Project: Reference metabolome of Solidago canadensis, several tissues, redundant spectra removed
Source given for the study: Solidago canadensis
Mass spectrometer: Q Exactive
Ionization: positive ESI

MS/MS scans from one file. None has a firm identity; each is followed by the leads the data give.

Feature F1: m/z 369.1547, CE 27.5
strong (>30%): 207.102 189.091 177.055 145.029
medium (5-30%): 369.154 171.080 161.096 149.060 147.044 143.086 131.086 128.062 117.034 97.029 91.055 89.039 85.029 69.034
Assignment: Mass differences fit C6H10O5 to 207.102, C6H12O6 to 189.091. Ion formula probably C16H26NaO8+.

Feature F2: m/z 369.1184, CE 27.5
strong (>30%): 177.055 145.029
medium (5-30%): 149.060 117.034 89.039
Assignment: [M+H]+ of C17H20O9; best candidate, uncertain: 3-O-Feruloylquinic acid, COc1cc(C=CC(=O)OC2CC(O)(C(=O)O)CC(O)C2O)ccc1O.
Candidates for C17H20O9 [M+H]+, with the chance of each: 3-O-Feruloylquinic acid, COc1cc(C=CC(=O)OC2CC(O)(C(=O)O)CC(O)C2O)ccc1O: 68%; COc1ccc(C=CC(=O)OC2CC(O)(C(=O)O)CC(O)C2O)cc1O: 8%; 4-Feruloylquinic acid, COc1cc(C=CC(=O)OC2C(O)CC(O)(C(=O)O)CC2O)ccc1O: 4%; not listed: 20%

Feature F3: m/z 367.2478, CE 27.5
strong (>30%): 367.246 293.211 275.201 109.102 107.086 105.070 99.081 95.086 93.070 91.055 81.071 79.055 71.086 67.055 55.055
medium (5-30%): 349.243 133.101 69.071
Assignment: By mass alone: 107.086 C8H11+, 105.070 C8H9+, 99.081 C6H11O+, 95.086 C7H11+, 93.070 C7H9+, 91.055 C7H7+, 81.071 C6H9+, 79.055 C6H7+. Candidate ion formulas, none certain: C21H35O5+ 0.70. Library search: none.

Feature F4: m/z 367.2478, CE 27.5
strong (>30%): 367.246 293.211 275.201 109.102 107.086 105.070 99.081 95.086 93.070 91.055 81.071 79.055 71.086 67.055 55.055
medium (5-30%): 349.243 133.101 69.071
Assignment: By mass alone: 107.086 C8H11+, 105.070 C8H9+, 99.081 C6H11O+, 95.086 C7H11+, 93.070 C7H9+, 91.055 C7H7+, 81.071 C6H9+, 79.055 C6H7+. Candidate ion formulas, none certain: C21H35O5+ 0.70. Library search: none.

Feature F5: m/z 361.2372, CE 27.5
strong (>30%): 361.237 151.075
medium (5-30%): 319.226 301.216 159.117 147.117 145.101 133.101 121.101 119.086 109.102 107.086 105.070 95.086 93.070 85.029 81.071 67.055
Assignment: Mass differences fit C2H2O to 319.226, C2H4O2 to 301.216. Ion C22H33O4+, likely [M+H]+ of C22H32O4; structure open.
Candidates for C22H32O4 [M+H]+, with the chance of each: C=C1C(=O)C(O)=CC2C1(C)CCC1CC(C)(CCOC(C)=O)CCC12C (in silico): 9%; CC(=O)OC1=C2CCC3C(CCC4(C)C3CCC4(C)O)C2(C)CCC1=O: 5%; C=C1CCC2C(C)(COC(C)=O)CCCC2(C)C1CCC1=CCOC1=O: 3%; not listed: 83%

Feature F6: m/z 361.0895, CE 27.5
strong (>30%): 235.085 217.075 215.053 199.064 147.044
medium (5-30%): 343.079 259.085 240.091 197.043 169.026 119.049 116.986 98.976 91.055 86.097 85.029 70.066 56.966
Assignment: Mass differences fit H2O to 343.079. By mass alone: 91.055 C7H7+, 86.097 C5H12N+, 85.029 C4H5O2+, 70.066 C4H8N+. Formula: undetermined. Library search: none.

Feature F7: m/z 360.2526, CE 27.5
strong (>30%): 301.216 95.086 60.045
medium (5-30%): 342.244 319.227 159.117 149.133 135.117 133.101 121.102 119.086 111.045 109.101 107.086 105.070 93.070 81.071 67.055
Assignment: Mass differences fit H2O to 342.244. Ion C22H34NO3+, likely [M+H]+ of C22H33NO3; structure open.
Candidates for C22H33NO3 [M+H]+, with the chance of each: C=C1OCC(NC=O)C1=CCC1C(=C)CCC2C(C)C(C)(O)CCC12C: 11%; C=C1CCC2C(C)(C)CCCC2(C)C1CC=C1C(=O)OCC1NC(C)=O (in silico): 4%; not listed: 85%

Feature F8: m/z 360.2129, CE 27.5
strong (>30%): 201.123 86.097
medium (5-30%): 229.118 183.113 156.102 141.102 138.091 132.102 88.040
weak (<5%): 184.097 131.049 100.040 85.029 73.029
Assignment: Tentatively Asp-Leu-Ile, CCC(C)C(NC(=O)C(CC(C)C)NC(=O)C(N)CC(=O)O)C(=O)O or a related isomer (C16H29N3O6, [M+H]+). Likely class: Polypeptides.

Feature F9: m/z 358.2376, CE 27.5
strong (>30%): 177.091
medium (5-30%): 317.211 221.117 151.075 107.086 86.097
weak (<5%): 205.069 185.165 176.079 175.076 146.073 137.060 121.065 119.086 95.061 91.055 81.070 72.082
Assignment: Ion formula probably C22H32NO3+.

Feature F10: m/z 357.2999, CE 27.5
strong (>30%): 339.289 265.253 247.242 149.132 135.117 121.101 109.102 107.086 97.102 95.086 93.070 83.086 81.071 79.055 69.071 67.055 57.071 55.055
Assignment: Mass differences fit H2O to 339.289. Tentatively the lipid MG 18:1 (C21H40O4, [M+H]+).

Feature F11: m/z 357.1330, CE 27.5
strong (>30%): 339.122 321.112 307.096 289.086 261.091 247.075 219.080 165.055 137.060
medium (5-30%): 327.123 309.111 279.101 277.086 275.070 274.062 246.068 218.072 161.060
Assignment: Mass differences fit H2O to 339.122, CH2O to 327.123, 2 H2O to 321.112. Ion C20H21O6+, likely [M+H]+ of C20H20O6; structure open.
Candidates for C20H20O6 [M+H]+, with the chance of each: Balanophonin, COc1cc(C2Oc3c(OC)cc(C=CC=O)cc3C2CO)ccc1O: 43%; COc1cc2c(cc1O)-c1c(OC)cc(C=CC=O)cc1C(CO)C2O: 4%; not listed: 53%

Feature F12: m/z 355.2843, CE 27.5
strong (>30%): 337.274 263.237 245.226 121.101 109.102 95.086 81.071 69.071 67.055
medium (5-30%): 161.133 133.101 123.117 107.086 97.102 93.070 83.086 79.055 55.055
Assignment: Mass differences fit H2O to 337.274. Ion C21H39O4+, likely [M+H]+ of C21H38O4; structure open.

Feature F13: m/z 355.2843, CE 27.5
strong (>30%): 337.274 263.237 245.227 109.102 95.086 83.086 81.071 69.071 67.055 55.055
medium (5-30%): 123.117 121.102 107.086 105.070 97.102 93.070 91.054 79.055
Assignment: Mass differences fit H2O to 337.274. Ion C21H39O4+, likely [M+H]+ of C21H38O4; structure open.

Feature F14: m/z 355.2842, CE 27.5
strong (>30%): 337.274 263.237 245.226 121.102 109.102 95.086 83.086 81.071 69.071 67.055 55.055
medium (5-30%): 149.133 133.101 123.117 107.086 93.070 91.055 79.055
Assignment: Mass differences fit H2O to 337.274. Ion C21H39O4+, likely [M+H]+ of C21H38O4; structure open.

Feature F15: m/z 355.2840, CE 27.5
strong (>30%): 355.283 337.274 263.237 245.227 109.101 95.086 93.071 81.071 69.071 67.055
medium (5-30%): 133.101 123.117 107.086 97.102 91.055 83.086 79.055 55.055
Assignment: Mass differences fit H2O to 337.274. Ion C21H39O4+, likely [M+H]+ of C21H38O4; structure open.

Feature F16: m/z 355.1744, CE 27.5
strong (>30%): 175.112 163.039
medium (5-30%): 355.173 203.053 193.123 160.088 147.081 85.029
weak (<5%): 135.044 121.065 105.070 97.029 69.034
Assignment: Mass differences fit C6H12O6 to 175.112. Ion formula probably C18H27O7+.

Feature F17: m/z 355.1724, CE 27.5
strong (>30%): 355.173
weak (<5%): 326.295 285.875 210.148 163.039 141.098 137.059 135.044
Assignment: Candidate ion formulas, none certain: C16H28NaO7+ 0.13. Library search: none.

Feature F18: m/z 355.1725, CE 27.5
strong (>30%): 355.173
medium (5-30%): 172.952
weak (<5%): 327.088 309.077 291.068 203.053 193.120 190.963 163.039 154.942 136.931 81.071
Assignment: Mass differences fit C6H10O5 to 193.120. By mass alone: 81.071 C6H9+. Formula: undetermined. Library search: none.

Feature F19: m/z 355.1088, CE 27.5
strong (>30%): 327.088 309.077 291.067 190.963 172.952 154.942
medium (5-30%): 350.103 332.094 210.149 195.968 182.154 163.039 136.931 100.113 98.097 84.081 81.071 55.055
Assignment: By mass alone: 100.113 C6H14N+, 98.097 C6H12N+, 84.081 C5H10N+, 81.071 C6H9+. Formula: undetermined. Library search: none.

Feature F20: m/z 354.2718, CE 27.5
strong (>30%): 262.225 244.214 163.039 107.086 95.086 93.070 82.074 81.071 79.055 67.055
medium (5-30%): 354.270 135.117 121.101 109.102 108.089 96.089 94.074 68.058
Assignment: By mass alone: 135.117 C10H15+, 121.101 C9H13+, 109.102 C8H13+, 107.086 C8H11+, 95.086 C7H11+, 93.070 C7H9+, 81.071 C6H9+, 79.055 C6H7+. Formula: undetermined. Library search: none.

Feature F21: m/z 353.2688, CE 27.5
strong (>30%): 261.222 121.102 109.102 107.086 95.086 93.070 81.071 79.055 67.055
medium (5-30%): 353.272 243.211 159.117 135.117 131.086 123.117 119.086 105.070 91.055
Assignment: Tentatively the lipid MG 18:3 (C21H36O4, [M+H]+).

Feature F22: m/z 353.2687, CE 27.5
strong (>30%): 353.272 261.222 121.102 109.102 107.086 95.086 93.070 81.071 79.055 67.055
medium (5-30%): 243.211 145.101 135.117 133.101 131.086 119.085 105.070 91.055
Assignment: Tentatively the lipid MG 18:3 (C21H36O4, [M+H]+).

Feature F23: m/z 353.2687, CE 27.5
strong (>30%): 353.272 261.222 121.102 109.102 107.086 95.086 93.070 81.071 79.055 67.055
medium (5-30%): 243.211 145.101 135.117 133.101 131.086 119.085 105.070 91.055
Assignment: Tentatively the lipid MG 18:3 (C21H36O4, [M+H]+).

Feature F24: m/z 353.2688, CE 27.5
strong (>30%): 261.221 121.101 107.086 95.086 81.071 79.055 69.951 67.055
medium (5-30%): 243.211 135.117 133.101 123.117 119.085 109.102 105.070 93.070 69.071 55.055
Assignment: Tentatively the lipid MG 18:3 (C21H36O4, [M+H]+).

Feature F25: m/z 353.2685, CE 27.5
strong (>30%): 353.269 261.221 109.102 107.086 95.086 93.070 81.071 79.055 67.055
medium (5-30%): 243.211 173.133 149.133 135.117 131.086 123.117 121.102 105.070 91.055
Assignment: Tentatively the lipid MG 18:3 (C21H36O4, [M+H]+).
